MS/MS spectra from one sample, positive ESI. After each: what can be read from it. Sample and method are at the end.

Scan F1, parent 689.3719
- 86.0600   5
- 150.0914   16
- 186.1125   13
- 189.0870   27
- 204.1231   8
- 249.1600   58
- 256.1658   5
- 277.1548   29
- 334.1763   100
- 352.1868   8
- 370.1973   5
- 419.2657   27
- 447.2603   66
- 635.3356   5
Small ions: 150.0914 C9H12NO+. Retention 201 s.

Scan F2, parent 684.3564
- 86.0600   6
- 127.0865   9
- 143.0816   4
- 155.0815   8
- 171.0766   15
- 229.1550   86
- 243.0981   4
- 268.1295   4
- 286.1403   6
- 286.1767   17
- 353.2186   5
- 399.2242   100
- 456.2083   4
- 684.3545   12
Best ion formula, uncertain: C30H50N7O11+. A better scan would help confirm this. Retention 202 s.
Fragment ions: m/z 86.0600 C4H8NO+; m/z 127.0865 C6H11N2O+; m/z 143.0816 C6H11N2O2+; m/z 155.0815 C7H11N2O2+; m/z 171.0766 C7H11N2O3+; m/z 229.1550 C11H21N2O3+; m/z 268.1295 C12H18N3O4+; m/z 353.2186 C17H29N4O4+; m/z 456.2083 C19H30N5O8+; m/z 684.3545 C30H50N7O11+ (precursor)

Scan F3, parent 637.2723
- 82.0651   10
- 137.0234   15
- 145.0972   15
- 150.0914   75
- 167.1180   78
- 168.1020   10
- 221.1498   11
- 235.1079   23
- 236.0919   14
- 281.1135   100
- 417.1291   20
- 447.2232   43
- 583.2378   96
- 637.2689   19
Small ions: 167.1180 C9H15N2O+, 150.0914 C9H12NO+, 145.0972 C6H13N2O2+, 82.0651 C5H8N+. Ranked ion formulas (unconfirmed): C29H41N4O12+ (score 0.38, explains 100%). Retention 202 s.

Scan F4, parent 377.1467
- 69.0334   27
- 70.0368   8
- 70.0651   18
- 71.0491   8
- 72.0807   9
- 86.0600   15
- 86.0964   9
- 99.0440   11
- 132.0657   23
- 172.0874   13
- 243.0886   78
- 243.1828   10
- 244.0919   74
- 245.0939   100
[M+H]+ of C17H20N4O6, probably Riboflavin, Cc1cc2nc3c(=O)[nH]c(=O)nc-3n(CC(O)C(O)C(O)CO)c2cc1C. Retention 198 s.
Fragment ions: m/z 69.0334 C4H5O+; m/z 70.0651 C4H8N+; m/z 71.0491 C4H7O+; m/z 72.0807 C4H10N+; m/z 86.0600 C4H8NO+; m/z 86.0964 C5H12N+; m/z 99.0440 C5H7O2+; m/z 132.0657 C5H10NO3+; m/z 172.0874 C10H10N3+; m/z 243.0886 C12H11N4O2+ (*n1c2nc(=O)[nH]c(=O)c-2nc2cc(C)c(C)cc21); m/z 245.0939 C16H11N3+•
Chance of each structure for C17H20N4O6 [M+H]+: Riboflavin, Cc1cc2nc3c(=O)[nH]c(=O)nc-3n(CC(O)C(O)C(O)CO)c2cc1C: 71%; Cc1cc2nc3[nH]c(=O)n(CC(O)C(O)C(O)CO)c(=O)c3nc2cc1C: 10%; Cc1cc2nc(-c3nnco3)c(=O)n(CC(O)C(O)C(O)CO)c2cc1C: 5%; Cc1cccc2c1nc1c(=O)n(C)c(=O)nc-1n2CC(O)C(O)C(O)CO: 3%; none of these: 11%

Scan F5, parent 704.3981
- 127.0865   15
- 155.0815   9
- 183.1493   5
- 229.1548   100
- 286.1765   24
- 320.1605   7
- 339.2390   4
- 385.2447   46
Small ions: 155.0815 C7H11N2O2+, 127.0865 C6H11N2O+. Retention 200 s.

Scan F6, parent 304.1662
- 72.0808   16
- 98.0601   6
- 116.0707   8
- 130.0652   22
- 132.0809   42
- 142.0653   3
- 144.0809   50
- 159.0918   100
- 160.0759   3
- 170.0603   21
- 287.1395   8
[M+H]+ of C16H21N3O3; probably tryptophylvaline, CC(C)C(NC(=O)C(N)Cc1c[nH]c2ccccc12)C(=O)O or a near isomer. Retention 201 s.
Fragment ions: m/z 72.0808 C4H10N+; m/z 98.0601 C5H8NO+; m/z 116.0707 C5H10NO2+; m/z 130.0652 C9H8N+; m/z 132.0809 C9H10N+; m/z 144.0809 C10H10N+; m/z 159.0918 C10H11N2+; m/z 170.0603 C11H8NO+; m/z 287.1395 C16H19N2O3+
Chance of each structure for C16H21N3O3 [M+H]+: tryptophylvaline, CC(C)C(NC(=O)C(N)Cc1c[nH]c2ccccc12)C(=O)O: 75%; none of these: 25%

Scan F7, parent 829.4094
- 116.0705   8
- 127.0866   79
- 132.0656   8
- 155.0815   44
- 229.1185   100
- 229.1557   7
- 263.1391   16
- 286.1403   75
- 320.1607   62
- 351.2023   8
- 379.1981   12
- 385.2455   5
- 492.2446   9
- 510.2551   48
Small ions: 155.0815 C7H11N2O2+, 132.0656 C5H10NO3+, 127.0866 C6H11N2O+, 116.0705 C5H10NO2+. Retention 200 s.

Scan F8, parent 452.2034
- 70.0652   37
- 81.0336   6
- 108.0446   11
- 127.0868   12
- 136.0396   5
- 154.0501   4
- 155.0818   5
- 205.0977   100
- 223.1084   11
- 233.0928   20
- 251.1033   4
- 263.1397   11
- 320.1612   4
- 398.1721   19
Best ion formula, uncertain: C21H30N3O8+. Retention 201 s.
Fragment ions: m/z 70.0652 C4H8N+; m/z 81.0336 C5H5O+; m/z 108.0446 C6H6NO+; m/z 127.0868 C6H11N2O+; m/z 136.0396 C7H6NO2+; m/z 155.0818 C7H11N2O2+; m/z 205.0977 C11H13N2O2+; m/z 223.1084 C11H15N2O3+; m/z 233.0928 C12H13N2O3+; m/z 251.1033 C12H15N2O4+; m/z 263.1397 C14H19N2O3+; m/z 398.1721 C21H24N3O5+

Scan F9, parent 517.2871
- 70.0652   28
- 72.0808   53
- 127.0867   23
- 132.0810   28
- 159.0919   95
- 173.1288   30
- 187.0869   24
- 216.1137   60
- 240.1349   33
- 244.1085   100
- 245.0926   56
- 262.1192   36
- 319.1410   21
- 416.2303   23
Small ions: 173.1288 C8H17N2O2+, 159.0919 C10H11N2+, 132.0810 C9H10N+, 127.0867 C6H11N2O+, 72.0808 C4H10N+, 70.0652 C4H8N+. Possible markers: 159.0919 (tryptophan immonium), 70.0652 (proline immonium). Retention 200 s.

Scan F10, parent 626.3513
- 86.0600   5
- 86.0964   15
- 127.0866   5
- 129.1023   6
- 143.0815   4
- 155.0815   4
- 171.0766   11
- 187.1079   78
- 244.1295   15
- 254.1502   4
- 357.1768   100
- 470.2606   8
C28H48N7O9+; most likely C28H47N7O9 as [M+H]+. No structure assigned. A better scan would help confirm this. Retention 201 s.
Fragment ions: m/z 86.0600 C4H8NO+; m/z 86.0964 C5H12N+; m/z 127.0866 C6H11N2O+; m/z 129.1023 C6H13N2O+; m/z 155.0815 C7H11N2O2+; m/z 171.0766 C7H11N2O3+; m/z 187.1079 C8H15N2O3+; m/z 244.1295 C10H18N3O4+; m/z 254.1502 C12H20N3O3+; m/z 357.1768 C15H25N4O6+; m/z 470.2606 C21H36N5O7+

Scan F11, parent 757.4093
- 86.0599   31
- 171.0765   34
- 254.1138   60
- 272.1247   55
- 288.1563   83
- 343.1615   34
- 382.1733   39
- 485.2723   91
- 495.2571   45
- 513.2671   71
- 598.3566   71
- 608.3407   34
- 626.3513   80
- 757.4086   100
Small ions: 171.0765 C7H11N2O3+, 86.0599 C4H8NO+. Retention 199 s.

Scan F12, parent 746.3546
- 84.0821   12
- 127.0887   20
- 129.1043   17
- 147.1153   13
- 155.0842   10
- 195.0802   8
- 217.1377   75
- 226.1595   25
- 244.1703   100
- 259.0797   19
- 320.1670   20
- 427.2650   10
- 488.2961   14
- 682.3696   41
C35H52N7O9S+; most likely C35H51N7O9S as [M+H]+. No structure assigned. A better scan would help confirm this. Retention 199 s.
Fragment ions: m/z 217.1377 C10H21N2OS+; m/z 226.1595 C16H20N+; m/z 244.1703 C16H22NO+; m/z 682.3696 C35H50N6O8+•
Chance of each structure for C35H51N7O9S [M+H]+: CS(=O)CCC(NC(=O)C1CCC(=O)N1)C(=O)N1CCCC1C(=O)NC(Cc1ccccc1)C(=O)N1CCCC1C(=O)NC(CCCCN)C(=O)O (in silico): 13%; none of these: 87%

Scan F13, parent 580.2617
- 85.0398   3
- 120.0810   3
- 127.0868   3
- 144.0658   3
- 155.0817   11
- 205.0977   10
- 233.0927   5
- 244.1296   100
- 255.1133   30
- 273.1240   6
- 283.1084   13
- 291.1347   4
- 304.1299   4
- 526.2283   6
Best ion formula, uncertain: C26H38N5O10+. This ion alone may not settle the call. Retention 198 s.
Fragment ions: m/z 155.0817 C7H11N2O2+; m/z 205.0977 C11H13N2O2+; m/z 233.0927 C12H13N2O3+; m/z 244.1296 C10H18N3O4+; m/z 255.1133 C15H15N2O2+; m/z 273.1240 C15H17N2O3+; m/z 283.1084 C16H15N2O3+; m/z 526.2283 C26H32N5O7+

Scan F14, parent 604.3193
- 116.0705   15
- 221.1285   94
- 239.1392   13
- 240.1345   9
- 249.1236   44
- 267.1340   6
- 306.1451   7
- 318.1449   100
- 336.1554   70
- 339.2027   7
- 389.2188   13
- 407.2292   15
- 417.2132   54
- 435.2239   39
Small ions: 116.0705 C5H10NO2+. Retention 199 s.

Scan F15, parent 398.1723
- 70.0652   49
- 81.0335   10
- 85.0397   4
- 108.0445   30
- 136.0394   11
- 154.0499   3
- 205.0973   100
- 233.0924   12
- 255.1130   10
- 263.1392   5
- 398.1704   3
Best ion formula, uncertain: C21H24N3O5+. This ion alone may not settle the call. Retention 201 s.
Fragment ions: m/z 70.0652 C4H8N+; m/z 81.0335 C5H5O+; m/z 108.0445 C6H6NO+; m/z 136.0394 C7H6NO2+; m/z 205.0973 C11H13N2O2+; m/z 233.0924 C12H13N2O3+; m/z 255.1130 C15H15N2O2+; m/z 263.1392 C14H19N2O3+; m/z 398.1704 C21H24N3O5+ (precursor)

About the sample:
Source: Burkholderia
MS platform: Orbitrap ID-X
Study design: Lasso peptide biosynthetic gene clusters were expressed in heterologous hosts (Burkholderia, Escherichia coli, Streptomyces coelicolor). Cultures were grown in different media and extracted with several methods, with empty-vector strains as controls.
Method: Orbitrap ID-X LC-MS/MS
Extract: butanol
Medium: 2S4G
Dataset: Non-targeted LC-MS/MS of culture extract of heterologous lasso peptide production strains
